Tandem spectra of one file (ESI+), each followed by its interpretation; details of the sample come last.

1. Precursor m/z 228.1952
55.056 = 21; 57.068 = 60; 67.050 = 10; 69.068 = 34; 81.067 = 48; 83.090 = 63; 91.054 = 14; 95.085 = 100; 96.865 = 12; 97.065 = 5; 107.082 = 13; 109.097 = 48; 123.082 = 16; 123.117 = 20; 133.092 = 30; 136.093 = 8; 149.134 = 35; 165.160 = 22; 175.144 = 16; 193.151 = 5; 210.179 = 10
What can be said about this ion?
Ion formula C13H26NO2+; adduct and structure open. A better scan would help confirm this. Much of the strong signal is not assigned to this ion. Retention 21.9 min.

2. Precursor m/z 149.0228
57.072 = 17; 79.051 = 11; 121.029 = 100 C7H5O2+ (CO lost); 133.014 = 21; 149.021 = 65 C8H5O3+ (precursor)
What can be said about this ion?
Ion formula probably C8H5O3+. Retention 22.8 min.

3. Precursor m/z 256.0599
119.080 = 2; 165.072 = 34; 174.130 = 8; 210.051 = 19; 210.192 = 3; 221.257 = 2; 238.048 = 100 C14H8NO3+ (H2O lost)
Which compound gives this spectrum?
[M+H]+ of C14H9NO4; best candidate, uncertain: Caboxamycin, O=C(O)c1cccc2oc(-c3ccccc3O)nc12. Retention 23.0 min.

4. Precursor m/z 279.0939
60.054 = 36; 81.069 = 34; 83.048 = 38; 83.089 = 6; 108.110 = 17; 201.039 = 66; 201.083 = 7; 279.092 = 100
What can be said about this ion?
Ion formula probably C18H16OP+. A better scan would help confirm this. Retention 22.2 min.

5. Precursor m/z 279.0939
83.048 = 3; 149.020 = 19; 152.050 = 8; 201.045 = 65 C12H10OP+ from *P(=O)(c1ccccc1)c1ccccc1; 279.093 = 100 C18H16OP+ (precursor)
Annotation?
Likely Triphenylphosphine oxide, O=P(c1ccccc1)(c1ccccc1)c1ccccc1 (C18H15OP, [M+H]+). Class: Benzene and substituted derivatives. Retention 22.0 min.
Candidates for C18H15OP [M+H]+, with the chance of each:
Triphenylphosphine oxide, O=P(c1ccccc1)(c1ccccc1)c1ccccc1 90%
something else 10%

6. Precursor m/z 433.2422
97.098 = 24; 107.086 = 17 C8H11+; 125.094 = 100 C8H13O+; 135.058 = 4; 142.030 = 34; 142.070 = 4; 154.172 = 4; 171.101 = 18 C9H15O3+; 227.129 = 67 C12H19O4+; 245.146 = 21
What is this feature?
Ion formula probably C21H37O9+. Retention 21.9 min.

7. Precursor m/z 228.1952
55.056 = 11 C4H7+ (C9H19NO2 lost); 69.071 = 7 C5H9+ (C8H17NO2 lost); 81.072 = 35; 83.086 = 60 C6H11+ (C7H15NO2 lost); 95.084 = 100 C7H11+ (C6H15NO2 lost); 97.099 = 4 C7H13+ (C6H13NO2 lost); 109.098 = 33; 115.877 = 2; 123.116 = 23 C9H15+ (C4H11NO2 lost); 130.151 = 8; 175.145 = 5
What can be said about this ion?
Ion formula C13H26NO2+; adduct and structure open. A better scan would help confirm this. Retention 21.9 min.

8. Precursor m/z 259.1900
55.015 = 11; 55.057 = 85; 67.054 = 57 C5H7+ (C9H20O4 lost); 69.069 = 19 C5H9+ (C9H18O4 lost); 73.071 = 22; 81.071 = 15 C6H9+ (C8H18O4 lost); 83.084 = 96 C6H11+ (C8H16O4 lost); 91.053 = 24 C7H7+ (C7H20O4 lost); 93.070 = 34 C7H9+ (C7H18O4 lost); 95.086 = 47 C7H11+ (C7H16O4 lost); 99.081 = 23 C6H11O+ (C8H16O3 lost); 105.067 = 16; 107.086 = 57 C8H11+ (C6H16O4 lost); 109.100 = 65 C8H13+ (C6H14O4 lost); 111.075 = 50; 121.055 = 7; 121.108 = 33; 149.082 = 100 C6H13O4+ (C8H14 lost); 149.130 = 33; 167.105 = 22; 179.140 = 21; 221.968 = 10
Which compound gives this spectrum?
Likely formula C14H26O4 ([M+H]+, ion C14H27O4+). Retention 22.6 min.
Candidates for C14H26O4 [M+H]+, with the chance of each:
Tetradecanedioic acid, O=C(O)CCCCCCCCCCCCC(=O)O 34%
something else 66%

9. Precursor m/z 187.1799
61.038 = 31; 71.086 = 22 C5H11+ (C5H12N2O lost); 79.009 = 9; 144.168 = 5; 187.182 = 100 C10H23N2O+ (precursor)
Which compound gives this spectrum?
Ion formula probably C10H23N2O+. Retention 22.7 min.
Candidates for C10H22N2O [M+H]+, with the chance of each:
nonylurea, CCCCCCCCCNC(N)=O 10%
something else 90%

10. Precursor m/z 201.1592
57.070 = 100 C4H9+ (C6H12N2O2 lost); 69.066 = 13; 71.086 = 34 C5H11+ (C5H10N2O2 lost); 137.967 = 9; 145.092 = 5
What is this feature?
[M+H]+ of C10H20N2O2; best candidate, uncertain: Valrocemide, CCCC(CCC)C(=O)NCC(N)=O. Class: Carboxylic acids and derivatives. Retention 22.5 min.
Candidates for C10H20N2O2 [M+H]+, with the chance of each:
Valrocemide, CCCC(CCC)C(=O)NCC(N)=O 60%
something else 40%

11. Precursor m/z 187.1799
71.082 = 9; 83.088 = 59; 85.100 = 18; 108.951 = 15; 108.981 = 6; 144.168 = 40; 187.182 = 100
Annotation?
Ion formula C10H23N2O+; adduct and structure open. A better scan would help confirm this. Retention 22.8 min.

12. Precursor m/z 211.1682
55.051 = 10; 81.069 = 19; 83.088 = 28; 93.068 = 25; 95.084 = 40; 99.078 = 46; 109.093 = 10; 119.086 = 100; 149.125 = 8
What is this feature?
Ion formula probably C13H23O2+. A better scan would help confirm this. Much of the strong signal is not assigned to this ion. Retention 22.1 min.

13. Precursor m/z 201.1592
57.070 = 100 C4H9+ (C6H12N2O2 lost); 69.070 = 19 C5H9+ (C5H12N2O2 lost); 81.070 = 6 C6H9+ (C4H12N2O2 lost); 96.981 = 3; 97.962 = 2; 141.933 = 11
Which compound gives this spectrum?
[M+H]+ of C10H20N2O2; best candidate, uncertain: Valrocemide, CCCC(CCC)C(=O)NCC(N)=O. Retention 22.5 min.
Candidates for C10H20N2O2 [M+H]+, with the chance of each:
Valrocemide, CCCC(CCC)C(=O)NCC(N)=O 52%
something else 48%

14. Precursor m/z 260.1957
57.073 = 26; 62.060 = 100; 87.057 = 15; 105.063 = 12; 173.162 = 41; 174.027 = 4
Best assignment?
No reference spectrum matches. Formula: undetermined. Low-mass fragments fit 87.057 C3H7N2O+, 62.060 C2H8NO+. Retention 22.0 min.

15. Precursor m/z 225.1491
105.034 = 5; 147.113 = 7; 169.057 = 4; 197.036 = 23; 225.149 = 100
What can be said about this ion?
Ion formula probably C13H21O3+. Another ion of the same compound would help confirm this. Retention 23.5 min.

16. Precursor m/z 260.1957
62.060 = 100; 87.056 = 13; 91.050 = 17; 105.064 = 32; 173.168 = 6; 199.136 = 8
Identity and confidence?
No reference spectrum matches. Formula candidates: C12H26N3O3+ (81% of fragment height). Low-mass fragments fit 105.064 C3H9N2O2+, 87.056 C3H7N2O+, 62.060 C2H8NO+. Retention 22.1 min.

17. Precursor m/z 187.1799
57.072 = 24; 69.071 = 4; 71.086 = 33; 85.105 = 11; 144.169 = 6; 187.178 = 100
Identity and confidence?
Likely formula C10H22N2O ([M+H]+, ion C10H23N2O+). Retention 23.2 min.

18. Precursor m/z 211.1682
55.053 = 47 C4H7+ (C9H16O2 lost); 57.067 = 16; 67.055 = 100 C5H7+ (C8H16O2 lost); 95.047 = 34; 95.084 = 65 C7H11+ (C6H12O2 lost); 97.102 = 50 C7H13+ (C6H10O2 lost); 109.098 = 33; 111.075 = 31; 121.100 = 20 C9H13+ (C4H10O2 lost); 147.114 = 26; 147.148 = 9; 165.162 = 33 C12H21+ (CH2O2 lost)
What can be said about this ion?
Likely formula C13H22O2 ([M+H]+, ion C13H23O2+). Retention 22.1 min.
Candidates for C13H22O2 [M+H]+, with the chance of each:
Bornyl propanoate, CCC(=O)OC1CC2CCC1(C)C2(C)C 30%
1,5-Dimethyl-1-vinylhex-4-enyl propionate, C=CC(C)(CCC=C(C)C)OC(=O)CC 12%
something else 58%

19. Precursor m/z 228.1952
55.053 = 57 C4H7+ (C9H19NO2 lost); 57.072 = 24; 67.057 = 100; 69.071 = 12 C5H9+ (C8H17NO2 lost); 81.067 = 10; 83.086 = 32 C6H11+ (C7H15NO2 lost); 91.052 = 9 C7H7+ (C6H19NO2 lost); 93.069 = 6 C7H9+ (C6H17NO2 lost); 95.085 = 73 C7H11+ (C6H15NO2 lost); 96.089 = 22; 97.101 = 69 C7H13+ (C6H13NO2 lost); 112.070 = 7; 115.071 = 5; 133.101 = 41 C10H13+ (C3H13NO2 lost); 147.120 = 20; 175.145 = 34; 193.145 = 4; 210.182 = 3
What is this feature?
Ion formula C13H26NO2+; adduct and structure open. Retention 22.6 min.

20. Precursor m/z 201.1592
57.070 = 100 C4H9+ (C6H12N2O2 lost); 86.058 = 30 C4H8NO+ (C6H13NO lost); 114.957 = 6; 145.098 = 10 C6H13N2O2+ (C4H8 lost)
Which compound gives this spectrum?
Ion formula probably C10H21N2O2+. Retention 22.3 min.
Candidates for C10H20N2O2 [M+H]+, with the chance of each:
Valrocemide, CCCC(CCC)C(=O)NCC(N)=O 37%
something else 63%

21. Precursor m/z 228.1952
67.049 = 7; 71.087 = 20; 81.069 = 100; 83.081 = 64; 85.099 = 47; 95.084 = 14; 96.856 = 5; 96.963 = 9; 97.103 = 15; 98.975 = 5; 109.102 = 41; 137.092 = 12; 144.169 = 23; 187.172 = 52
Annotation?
Ion formula probably C13H26NO2+. Much of the strong signal is not assigned to this ion. Retention 22.8 min.

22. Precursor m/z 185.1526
55.054 = 100 C4H7+ (C7H14O2 lost); 69.068 = 13 C5H9+ (C6H12O2 lost); 83.085 = 58 C6H11+ (C5H10O2 lost); 107.086 = 27 C8H11+ (C3H10O2 lost); 110.945 = 10; 139.149 = 6 C10H19+ (CH2O2 lost); 154.001 = 10
What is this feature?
Likely formula C11H20O2 ([M+H]+, ion C11H21O2+). Retention 22.4 min.
Candidates, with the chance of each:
10-hydroxyundecanoic acid, CC(O)CCCCCCCCC(=O)O as [M+H-H2O]+ 18%
(5-methyl-2-propan-2-ylcyclohexyl) formate, CC1CCC(C(C)C)C(OC=O)C1 as [M+H]+ 6%
3-Hexenyl 2-methylbutyrate, CCC=CCCOC(=O)C(C)CC as [M+H]+ 4%
3-Hexenyl pentanoate, CCC=CCCOC(=O)CCCC as [M+H]+ 4%
something else 68%

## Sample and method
Sample origin: Streptomyces sp.
Acquired on: 6530A Q-TOF LC/MS
Study design: Extracts of environmental Streptomyces and Nocardia actinobacterial isolates from Mexico were profiled by LC-MS/MS for natural products discovery. The design is a survey of isolates without treatment groups.
Data set: Mexican Actinobacterial Isolates
Tags: Streptomyces, Nocardia, Natural products
Repository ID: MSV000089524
